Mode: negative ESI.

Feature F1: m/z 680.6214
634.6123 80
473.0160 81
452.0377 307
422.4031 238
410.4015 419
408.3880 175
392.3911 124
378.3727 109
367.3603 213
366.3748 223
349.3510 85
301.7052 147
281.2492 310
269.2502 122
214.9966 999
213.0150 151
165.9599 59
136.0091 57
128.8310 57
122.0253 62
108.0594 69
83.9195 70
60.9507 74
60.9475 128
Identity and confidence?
Tentative composition C42H82NO5-. This scan alone may not settle the call. The spectrum may be mixed. Eluted at 787 s.

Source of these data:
Sample origin: Danio rerio
Mass spectrometer: Thermo Q Exactive HF-X Orbitrap
Preparation in this study: Whole zebrafish (4 weeks) homogenized in MTBE/methanol/water; upper phase dried, reconstituted in IPA. Reversed-phase C18 UPLC, Q Exactive, positive/negative switching, data-dependent MS/MS; LipidSearch.
Sample: material: muscle; time: 4 weeks; method: reversed phase C18, positive/negative switching, lipidomics; genotype: tango2 mutant; chromatography: Reversed phase; ACQUITY UPLC BEH C18 (100 x 2.1mm,1.7um)
Dataset: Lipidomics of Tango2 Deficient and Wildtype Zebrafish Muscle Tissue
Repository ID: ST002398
